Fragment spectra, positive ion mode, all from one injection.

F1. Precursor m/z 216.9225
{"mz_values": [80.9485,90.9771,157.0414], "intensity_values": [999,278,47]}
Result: Reads as salt cluster ion (C2H2O4ClNa4+). (p = 0.97). Retention 13.4 min.

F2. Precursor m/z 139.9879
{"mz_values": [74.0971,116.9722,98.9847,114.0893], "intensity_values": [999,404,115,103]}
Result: Likely inorganic or metal-containing ion. A better scan would help confirm this. (p = 0.78). Retention 13.4 min.

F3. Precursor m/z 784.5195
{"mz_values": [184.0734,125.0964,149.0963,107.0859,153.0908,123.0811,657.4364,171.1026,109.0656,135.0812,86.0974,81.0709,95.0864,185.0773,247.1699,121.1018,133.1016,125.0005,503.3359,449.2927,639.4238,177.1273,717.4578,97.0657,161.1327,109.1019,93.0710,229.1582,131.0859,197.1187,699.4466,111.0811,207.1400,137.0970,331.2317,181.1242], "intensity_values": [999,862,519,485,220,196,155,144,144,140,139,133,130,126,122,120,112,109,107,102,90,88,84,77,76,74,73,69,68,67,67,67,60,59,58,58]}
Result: Small ions: 161.1327 C12H17+, 149.0963 C10H13O+, 137.0970 C9H13O+, 135.0812 C9H11O+, 133.1016 C10H13+, 131.0859 C10H11+, 125.0964 C8H13O+, 123.0811 C8H11O+, 121.1018 C9H13+, 111.0811 C7H11O+, 109.1019 C8H13+, 109.0656 C7H9O+, 107.0859 C8H11+. Retention 13.3 min.

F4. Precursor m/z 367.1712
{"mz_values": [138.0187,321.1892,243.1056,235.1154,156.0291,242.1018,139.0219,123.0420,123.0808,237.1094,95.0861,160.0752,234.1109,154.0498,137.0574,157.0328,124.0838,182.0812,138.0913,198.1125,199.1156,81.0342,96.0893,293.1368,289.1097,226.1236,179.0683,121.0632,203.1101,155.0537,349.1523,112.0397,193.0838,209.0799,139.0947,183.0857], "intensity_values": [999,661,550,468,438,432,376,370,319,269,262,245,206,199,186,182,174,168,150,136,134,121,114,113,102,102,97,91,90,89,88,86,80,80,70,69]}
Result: Best ion formula, uncertain: C17H28NaO7+. A better scan would help confirm this. Some main peaks are unassigned, so the spectrum may be mixed. Retention 13.4 min.

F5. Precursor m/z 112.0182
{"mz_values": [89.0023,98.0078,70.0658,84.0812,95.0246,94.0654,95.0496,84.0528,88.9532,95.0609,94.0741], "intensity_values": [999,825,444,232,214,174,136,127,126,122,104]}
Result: Unassigned. Retention 13.3 min.

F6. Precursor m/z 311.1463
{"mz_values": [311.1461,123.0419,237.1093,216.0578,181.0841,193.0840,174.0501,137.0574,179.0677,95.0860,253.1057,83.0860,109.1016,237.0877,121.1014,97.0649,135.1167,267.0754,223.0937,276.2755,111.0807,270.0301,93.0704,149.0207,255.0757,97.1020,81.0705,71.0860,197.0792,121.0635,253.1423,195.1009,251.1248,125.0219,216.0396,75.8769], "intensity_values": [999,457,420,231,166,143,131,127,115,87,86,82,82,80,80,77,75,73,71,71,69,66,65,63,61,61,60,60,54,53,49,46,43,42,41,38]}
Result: Best ion formula, uncertain: C14H24NaO6+. (p = 0.59). Retention 13.4 min.
Assigned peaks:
  311.1461 C14H24NaO6+ precursor
  253.1423 C12H22NaO4+ (loss of C2H2O2)
  253.1057 C11H18NaO5+ (loss of C3H6O)
  237.1093 C11H18NaO4+ (loss of C3H6O2)
  223.0937 C10H16NaO4+ (loss of C4H8O2)
  197.0792 C8H14NaO4+
  193.0840 C9H14NaO3+
  181.0841 C8H14NaO3+
  179.0677 C8H12NaO3+
  149.0207 C6H6NaO3+
  137.0574 C6H10NaO2+
  135.1167 C10H15+
  125.0219 C4H6NaO3+
  123.0419 C5H8NaO2+
  121.1014 C9H13+
  121.0635 C6H10NaO+
  111.0807 C7H11O+
  109.1016 C8H13+
  97.1020 C7H13+
  97.0649 C6H9O+
  95.0860 C7H11+
  93.0704 C7H9+
  83.0860 C6H11+
  81.0705 C6H9+
  71.0860 C5H11+

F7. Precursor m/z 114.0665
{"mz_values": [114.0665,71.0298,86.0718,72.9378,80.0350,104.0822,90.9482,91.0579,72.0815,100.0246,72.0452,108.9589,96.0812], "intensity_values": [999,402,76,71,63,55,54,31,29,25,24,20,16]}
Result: Composition C4H8N3O+; not identified further. Retention 13.3 min.

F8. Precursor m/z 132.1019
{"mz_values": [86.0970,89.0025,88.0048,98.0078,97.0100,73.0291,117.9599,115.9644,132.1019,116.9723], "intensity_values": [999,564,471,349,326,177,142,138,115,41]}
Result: C6H14NO2+; most likely C6H13NO2 as [M+H]+. No structure assigned. Some main peaks are unassigned, so the spectrum may be mixed. Retention 13.3 min.

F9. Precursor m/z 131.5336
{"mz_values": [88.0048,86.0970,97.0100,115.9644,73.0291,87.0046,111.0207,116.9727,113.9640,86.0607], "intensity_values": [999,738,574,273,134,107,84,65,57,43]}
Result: Not annotated. Retention 13.4 min.

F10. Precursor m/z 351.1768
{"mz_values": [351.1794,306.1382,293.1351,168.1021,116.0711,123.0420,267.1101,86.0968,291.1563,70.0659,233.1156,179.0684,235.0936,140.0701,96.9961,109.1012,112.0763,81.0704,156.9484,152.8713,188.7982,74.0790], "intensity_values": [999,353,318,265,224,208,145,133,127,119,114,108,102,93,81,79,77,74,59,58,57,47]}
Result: Neutral losses: C2H4O2 to 291.1563. Small ions: 116.0711 C5H10NO2+, 112.0763 C6H10NO+, 109.1012 C8H13+, 86.0968 C5H12N+, 81.0704 C6H9+, 70.0659 C4H8N+. Often a marker: 86.0968 (leucine or isoleucine immonium), 70.0659 (proline immonium); isomers are possible. Retention 13.3 min.

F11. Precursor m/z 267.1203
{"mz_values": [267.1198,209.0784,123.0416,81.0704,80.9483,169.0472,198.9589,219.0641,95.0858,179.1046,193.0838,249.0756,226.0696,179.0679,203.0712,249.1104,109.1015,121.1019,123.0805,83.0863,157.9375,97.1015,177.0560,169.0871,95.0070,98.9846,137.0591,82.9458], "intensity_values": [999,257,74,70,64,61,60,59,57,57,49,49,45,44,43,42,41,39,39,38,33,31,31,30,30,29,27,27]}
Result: Best ion formula, uncertain: C12H20NaO5+. (p = 0.82). Retention 13.3 min.
Assigned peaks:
  267.1198 C12H20NaO5+ precursor
  249.1104 C12H18NaO4+ (loss of H2O)
  209.0784 C9H14NaO4+ (loss of C3H6O)
  193.0838 C9H14NaO3+ (loss of C3H6O2)
  179.1046 C9H16NaO2+ (loss of C3H4O3)
  179.0679 C8H12NaO3+ (loss of C4H8O2)
  169.0871 C9H13O3+ (loss of C3H7NaO2)
  169.0472 C6H10NaO4+ (loss of C6H10O)
  137.0591 C8H9O2+
  123.0805 C8H11O+
  123.0416 C5H8NaO2+
  121.1019 C9H13+
  109.1015 C8H13+
  97.1015 C7H13+
  95.0858 C7H11+
  83.0863 C6H11+
  81.0704 C6H9+

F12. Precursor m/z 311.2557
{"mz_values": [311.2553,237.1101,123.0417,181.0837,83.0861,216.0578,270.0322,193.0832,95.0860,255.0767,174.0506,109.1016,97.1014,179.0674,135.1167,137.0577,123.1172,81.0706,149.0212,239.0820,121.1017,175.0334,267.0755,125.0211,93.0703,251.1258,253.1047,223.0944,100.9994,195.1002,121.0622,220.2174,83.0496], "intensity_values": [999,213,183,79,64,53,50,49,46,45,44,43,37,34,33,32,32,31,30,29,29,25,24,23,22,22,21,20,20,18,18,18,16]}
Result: Small ions: 109.1016 C8H13+, 97.1014 C7H13+, 95.0860 C7H11+, 93.0703 C7H9+, 83.0861 C6H11+, 83.0496 C5H7O+, 81.0706 C6H9+. Retention 13.3 min.

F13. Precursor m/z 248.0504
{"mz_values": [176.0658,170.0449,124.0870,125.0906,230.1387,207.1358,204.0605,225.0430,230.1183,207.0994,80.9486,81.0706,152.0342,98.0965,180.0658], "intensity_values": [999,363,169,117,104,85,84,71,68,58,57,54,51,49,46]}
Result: Unknown. Retention 13.2 min.

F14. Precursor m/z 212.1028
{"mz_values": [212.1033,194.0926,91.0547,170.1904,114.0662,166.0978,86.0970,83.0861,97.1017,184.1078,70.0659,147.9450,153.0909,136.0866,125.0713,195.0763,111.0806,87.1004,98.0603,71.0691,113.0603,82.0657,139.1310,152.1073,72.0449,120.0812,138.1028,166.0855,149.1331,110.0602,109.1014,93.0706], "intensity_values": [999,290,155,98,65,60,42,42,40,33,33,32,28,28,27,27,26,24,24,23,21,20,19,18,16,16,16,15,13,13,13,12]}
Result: Best ion formula, uncertain: C9H14N3O3+. (p = 0.81). Retention 13.3 min.
Assigned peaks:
  212.1033 C9H14N3O3+ precursor
  195.0763 C9H11N2O3+ (loss of NH3)
  194.0926 C9H12N3O2+ (loss of H2O)
  184.1078 C8H14N3O2+ (loss of CO)
  166.0978 C8H12N3O+ (loss of CH2O2)
  138.1028 C7H12N3+ (loss of C2H2O3)
  136.0866 C7H10N3+ (loss of C2H4O3)
  125.0713 C6H9N2O+ (loss of C3H5NO2)
  120.0812 C8H10N+ (loss of CH4N2O3)
  114.0662 C4H8N3O+ (loss of C5H6O2)
  113.0603 C6H9O2+ (loss of C3H5N3O)
  111.0806 C7H11O+
  110.0602 C6H8NO+
  109.1014 C8H13+
  98.0603 C5H8NO+
  97.1017 C7H13+
  93.0706 C7H9+
  91.0547 C7H7+
  86.0970 C5H12N+
  83.0861 C6H11+
  82.0657 C5H8N+
  72.0449 C3H6NO+
  70.0659 C4H8N+

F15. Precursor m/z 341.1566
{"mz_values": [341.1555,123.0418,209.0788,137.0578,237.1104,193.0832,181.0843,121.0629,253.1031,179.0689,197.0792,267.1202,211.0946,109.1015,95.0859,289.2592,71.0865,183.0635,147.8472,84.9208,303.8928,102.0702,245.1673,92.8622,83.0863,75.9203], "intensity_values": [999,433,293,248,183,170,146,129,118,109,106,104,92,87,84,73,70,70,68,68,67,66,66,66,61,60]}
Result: Small ions: 109.1015 C8H13+, 95.0859 C7H11+, 83.0863 C6H11+. Ranked ion formulas (unconfirmed): C15H26NaO7+ (score 0.14, explains 72%). Retention 13.3 min.

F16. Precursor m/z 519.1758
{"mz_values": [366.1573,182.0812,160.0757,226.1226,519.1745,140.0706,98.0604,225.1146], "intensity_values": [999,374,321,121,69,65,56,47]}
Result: Small ions: 140.0706 C7H10NO2+, 98.0604 C5H8NO+. Ranked ion formulas (unconfirmed): C28H27N2O8+ (score 0.49, explains 100%). Retention 13.3 min.

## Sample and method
Instrument: Q Exactive
This injection: run type: blank
Title: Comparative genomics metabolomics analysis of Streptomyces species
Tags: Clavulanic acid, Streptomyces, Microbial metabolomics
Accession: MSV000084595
